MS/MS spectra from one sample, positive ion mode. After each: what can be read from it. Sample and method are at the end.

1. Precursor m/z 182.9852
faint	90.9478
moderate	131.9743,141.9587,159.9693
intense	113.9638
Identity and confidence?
Reads as inorganic or metal-containing ion. Retention time: 13.3 min.

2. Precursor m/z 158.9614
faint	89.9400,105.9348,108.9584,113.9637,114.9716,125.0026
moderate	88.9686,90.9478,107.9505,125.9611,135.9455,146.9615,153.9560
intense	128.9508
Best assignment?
Reads as inorganic or metal-containing ion. Retention time: 13.4 min.

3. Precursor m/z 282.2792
faint	139.1122 [C9H15O+]
moderate	81.0700 [C6H9+],83.0857 [C6H11+],85.1013 [C6H13+],93.0699 [C7H9+],95.0856 [C7H11+],97.0649 [C6H9O+],100.0756 [C5H10NO+],107.0856 [C8H11+],109.1009 [C8H13+],111.0806 [C7H11O+],111.1168 [C8H15+],114.0918 [C6H12NO+],121.1012 [C9H13+],128.1070 [C7H14NO+],135.1171 [C10H15+],149.1327 [C11H17+],163.1482,247.2426 [C18H31+ (H2O + NH3 lost)],265.2530 [C18H33O+ (NH3 lost)]
intense	97.1012 [C7H13+],282.2791 [C18H36NO+ (precursor)]
What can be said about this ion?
A weak lead: FA 18:1 amide, C18H35NO, [M+H]+. Retention time: 13.4 min.

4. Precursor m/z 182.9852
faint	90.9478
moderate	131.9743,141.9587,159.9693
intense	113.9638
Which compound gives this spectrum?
Reads as inorganic or metal-containing ion. Retention time: 13.4 min.

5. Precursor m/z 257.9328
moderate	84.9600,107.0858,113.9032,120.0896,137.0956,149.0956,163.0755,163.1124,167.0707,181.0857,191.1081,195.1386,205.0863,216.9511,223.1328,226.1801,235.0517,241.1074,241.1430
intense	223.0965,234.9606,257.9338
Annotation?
No confident match or formula. Retention time: 13.5 min.

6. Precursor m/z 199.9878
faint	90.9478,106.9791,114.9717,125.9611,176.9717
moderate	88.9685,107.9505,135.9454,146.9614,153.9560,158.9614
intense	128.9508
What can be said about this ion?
Reads as inorganic or metal-containing ion. Retention time: 13.5 min.

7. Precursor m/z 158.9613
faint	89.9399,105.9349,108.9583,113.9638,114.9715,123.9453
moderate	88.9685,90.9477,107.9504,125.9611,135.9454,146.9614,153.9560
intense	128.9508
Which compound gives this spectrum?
Reads as inorganic or metal-containing ion. Retention time: 13.5 min.

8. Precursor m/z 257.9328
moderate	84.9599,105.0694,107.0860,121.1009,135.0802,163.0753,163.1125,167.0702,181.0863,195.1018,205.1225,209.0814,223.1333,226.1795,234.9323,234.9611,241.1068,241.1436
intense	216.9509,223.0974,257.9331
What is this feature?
Unassigned. Retention time: 13.6 min.

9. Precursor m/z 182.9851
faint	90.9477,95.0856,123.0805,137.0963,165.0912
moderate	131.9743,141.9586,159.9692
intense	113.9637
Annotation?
Probably not a sample metabolite as such: iron adduct ion, FeC5H7N2O2+. A better scan would help confirm this. Retention time: 13.6 min.

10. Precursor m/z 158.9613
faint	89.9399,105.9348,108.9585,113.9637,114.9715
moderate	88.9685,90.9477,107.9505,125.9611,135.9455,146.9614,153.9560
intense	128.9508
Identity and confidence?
Reads as inorganic or metal-containing ion. Retention time: 13.6 min.

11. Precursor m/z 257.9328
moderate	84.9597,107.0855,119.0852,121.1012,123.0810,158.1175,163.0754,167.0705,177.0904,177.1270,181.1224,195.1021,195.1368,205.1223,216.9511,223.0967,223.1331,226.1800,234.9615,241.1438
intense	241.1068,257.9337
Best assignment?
Unknown. Retention time: 13.7 min.

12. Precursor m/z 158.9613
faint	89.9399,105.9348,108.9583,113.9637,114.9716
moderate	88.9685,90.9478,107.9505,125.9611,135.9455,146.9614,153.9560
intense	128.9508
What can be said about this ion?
Reads as inorganic or metal-containing ion. Retention time: 13.7 min.

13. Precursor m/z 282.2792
moderate	81.0702 [C6H9+],83.0857 [C6H11+],86.0602 [C4H8NO+],93.0697 [C7H9+],95.0856 [C7H11+],97.0649 [C6H9O+],97.1013 [C7H13+],100.0759 [C5H10NO+],107.0858 [C8H11+],109.1013 [C8H13+],111.0803 [C7H11O+],111.1170 [C8H15+],114.0915 [C6H12NO+],121.1012 [C9H13+],123.1170 [C9H15+],125.0961 [C8H13O+],135.1169 [C10H15+],149.1329 [C11H17+],163.1482,247.2424 [C18H31+ (H2O + NH3 lost)],265.2531 [C18H33O+ (NH3 lost)]
intense	282.2793 [C18H36NO+ (precursor)]
What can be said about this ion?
A weak lead: FA 18:1 amide, C18H35NO, [M+H]+. Retention time: 13.7 min.

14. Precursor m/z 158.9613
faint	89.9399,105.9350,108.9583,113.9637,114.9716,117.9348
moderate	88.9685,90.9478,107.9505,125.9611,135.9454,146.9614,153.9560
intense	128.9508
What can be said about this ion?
Reads as inorganic or metal-containing ion. Retention time: 13.8 min.

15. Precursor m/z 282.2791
faint	85.1013 [C6H13+],125.0958 [C8H13O+]
moderate	81.0701 [C6H9+],93.0699 [C7H9+],95.0856 [C7H11+],97.0648 [C6H9O+],97.1012 [C7H13+],100.0759 [C5H10NO+],107.0857 [C8H11+],109.1012 [C8H13+],111.0804 [C7H11O+],111.1168 [C8H15+],114.0915 [C6H12NO+],121.1012 [C9H13+],128.1070 [C7H14NO+],135.1166 [C10H15+],149.1324 [C11H17+],163.1479,247.2425 [C18H31+ (H2O + NH3 lost)],265.2526 [C18H33O+ (NH3 lost)]
intense	83.0857 [C6H11+],282.2790 [C18H36NO+ (precursor)]
What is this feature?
A weak lead: FA 18:1 amide, C18H35NO, [M+H]+. Retention time: 13.8 min.

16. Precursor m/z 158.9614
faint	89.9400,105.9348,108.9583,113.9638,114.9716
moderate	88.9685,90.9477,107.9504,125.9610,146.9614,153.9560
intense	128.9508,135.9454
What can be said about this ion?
Reads as inorganic or metal-containing ion. Retention time: 13.9 min.

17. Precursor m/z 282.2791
moderate	81.0700 [C6H9+],83.0857 [C6H11+],93.0701 [C7H9+],95.0855 [C7H11+],97.0647 [C6H9O+],100.0757 [C5H10NO+],107.0856 [C8H11+],109.1013 [C8H13+],111.0806 [C7H11O+],111.1169 [C8H15+],114.0912 [C6H12NO+],121.1014 [C9H13+],123.1170 [C9H15+],128.1069 [C7H14NO+],135.1170 [C10H15+],149.1328 [C11H17+],163.1481,177.1642,247.2422 [C18H31+ (H2O + NH3 lost)],265.2525 [C18H33O+ (NH3 lost)]
intense	97.1013 [C7H13+],282.2792 [C18H36NO+ (precursor)]
Best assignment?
A weak lead: FA 18:1 amide, C18H35NO, [M+H]+. Retention time: 13.9 min.

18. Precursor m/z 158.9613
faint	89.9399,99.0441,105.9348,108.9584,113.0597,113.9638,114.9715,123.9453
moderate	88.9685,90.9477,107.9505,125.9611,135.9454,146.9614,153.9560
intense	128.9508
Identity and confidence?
Reads as inorganic or metal-containing ion. Retention time: 14.1 min.

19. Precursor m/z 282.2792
moderate	81.0701 [C6H9+],83.0857 [C6H11+],85.1015 [C6H13+],93.0698 [C7H9+],95.0856 [C7H11+],97.0650 [C6H9O+],97.1013 [C7H13+],100.0758 [C5H10NO+],107.0859 [C8H11+],109.1014 [C8H13+],111.0805 [C7H11O+],111.1169 [C8H15+],114.0914 [C6H12NO+],121.1013 [C9H13+],123.1167 [C9H15+],128.1072 [C7H14NO+],135.1169 [C10H15+],149.1326 [C11H17+],163.1479,247.2421 [C18H31+ (H2O + NH3 lost)],265.2528 [C18H33O+ (NH3 lost)]
intense	282.2791 [C18H36NO+ (precursor)]
What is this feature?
A weak lead: FA 18:1 amide, C18H35NO, [M+H]+. Retention time: 14.1 min.

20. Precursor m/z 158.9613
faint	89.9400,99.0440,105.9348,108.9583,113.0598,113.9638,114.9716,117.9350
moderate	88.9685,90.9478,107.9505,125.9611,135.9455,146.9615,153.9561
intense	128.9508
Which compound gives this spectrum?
Reads as inorganic or metal-containing ion. Retention time: 14.1 min.

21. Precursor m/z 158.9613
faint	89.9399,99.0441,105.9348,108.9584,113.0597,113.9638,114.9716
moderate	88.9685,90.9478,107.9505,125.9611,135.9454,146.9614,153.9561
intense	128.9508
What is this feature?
Reads as inorganic or metal-containing ion. Retention time: 14.2 min.

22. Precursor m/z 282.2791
faint	125.0960 [C8H13O+]
moderate	81.0701 [C6H9+],83.0857 [C6H11+],93.0698 [C7H9+],95.0856 [C7H11+],97.0650 [C6H9O+],97.1013 [C7H13+],100.0757 [C5H10NO+],107.0858 [C8H11+],109.1012 [C8H13+],111.0806 [C7H11O+],111.1167 [C8H15+],114.0913 [C6H12NO+],121.1012 [C9H13+],123.1166 [C9H15+],128.1067 [C7H14NO+],135.1168 [C10H15+],149.1329 [C11H17+],163.1481,247.2420 [C18H31+ (H2O + NH3 lost)],265.2527 [C18H33O+ (NH3 lost)]
intense	282.2791 [C18H36NO+ (precursor)]
Which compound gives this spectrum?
A weak lead: FA 18:1 amide, C18H35NO, [M+H]+. Retention time: 14.3 min.

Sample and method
Source given for the study: environmental samples
MS platform: Q Exactive
Study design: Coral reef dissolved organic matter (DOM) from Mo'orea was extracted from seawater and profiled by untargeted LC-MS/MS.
Setting: coral reef, Mo'orea
Material: seawater DOM (PPL extract)
Method: Q Exactive LC-MS/MS, PPL extract
Study: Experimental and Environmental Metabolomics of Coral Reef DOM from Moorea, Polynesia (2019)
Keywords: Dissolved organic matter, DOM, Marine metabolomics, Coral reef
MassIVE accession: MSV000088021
